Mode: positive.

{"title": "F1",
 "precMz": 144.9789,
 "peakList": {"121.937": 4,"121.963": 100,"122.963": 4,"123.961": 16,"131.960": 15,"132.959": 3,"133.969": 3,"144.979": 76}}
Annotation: Likely inorganic or metal-containing ion. A better scan would help confirm this. Retention 12.9 min.

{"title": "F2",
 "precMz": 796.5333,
 "peakList": {"87.038": 5,"89.056": 11,"119.081": 2,"120.049": 2,"133.082": 14,"145.070": 2,"147.076": 4,"150.065": 4,"159.101": [3, "C8H15O3+"],"163.083": 3,"165.089": 6,"167.103": 4,"177.108": 3,"180.106": 2,"194.121": 3,"209.114": 3,"233.141": 3,"233.188": 11,"265.162": [3, "C12H25O6+"],"271.156": 3,"277.214": [20, "C18H29O2+"],"427.326": 3,"508.288": 2,"575.657": 3,"644.345": 3,"779.516": [13, "C40H75O14+"],"780.514": [8, "C39H74NO14+"],"796.542": [100, "precursor"]}}
Annotation: Tentative composition C40H78NO14+. A better scan would help confirm this. Retention 9.4 min.
Structure candidates for C40H74O14 [M+NH4]+, most likely first: CCCCCCCCc1ccc(OCCOCCOCCOCCOCCOCCOCCOCCOCCOCCOCCOCCOCCO)cc1, p=0.10; Triton X-100.13, CC(C)(C)CC(C)(C)c1ccc(OCCOCCOCCOCCOCCOCCOCCOCCOCCOCCOCCOCCOCCO)cc1, p=0.09; none of these, p=0.81

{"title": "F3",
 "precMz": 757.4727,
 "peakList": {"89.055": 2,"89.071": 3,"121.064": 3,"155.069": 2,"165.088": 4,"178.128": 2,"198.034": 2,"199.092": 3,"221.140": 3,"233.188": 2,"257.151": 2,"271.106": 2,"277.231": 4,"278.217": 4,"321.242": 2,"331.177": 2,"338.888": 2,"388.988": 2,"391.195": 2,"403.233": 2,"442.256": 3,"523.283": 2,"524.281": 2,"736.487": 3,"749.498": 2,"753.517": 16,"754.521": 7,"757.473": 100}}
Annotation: Tentative composition C38H70NaO13+. Another ion of the same compound would help confirm this. Retention 9.8 min.

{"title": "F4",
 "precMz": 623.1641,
 "peakList": {"81.031": 6,"85.023": 6,"103.035": 11,"133.008": 7,"145.051": 7,"150.031": 10,"163.038": [7, "C9H7O3+"],"185.948": 8,"187.106": 9,"207.067": 18,"219.024": 9,"259.078": [9, "C11H15O7+"],"271.085": 11,"299.034": 7,"302.036": 12,"317.064": [100, "C16H13O7+"],"317.097": [12, "C24H13O+"],"318.063": 31,"321.246": 9,"369.114": [16, "C17H21O9+"],"403.018": 7,"439.048": [7, "C18H15O13+"],"454.992": 7,"510.543": 7,"567.815": 7,"575.144": 7,"575.268": 11,"620.269": 7}}
Annotation: Ion C28H31O16+, likely [M+H]+ of C28H30O16; structure open. A better scan would help confirm this. Retention 3.0 min.

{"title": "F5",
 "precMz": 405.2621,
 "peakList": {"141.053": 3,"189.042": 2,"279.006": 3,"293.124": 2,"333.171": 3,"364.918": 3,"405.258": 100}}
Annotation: Tentative composition C22H38NaO5+. Another ion of the same compound would help confirm this. Retention 9.3 min.

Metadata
Sample origin: Citrus sinensis
Instrument: maXis 4G
Material: leaf
Extract: ethanol (100%)
Title: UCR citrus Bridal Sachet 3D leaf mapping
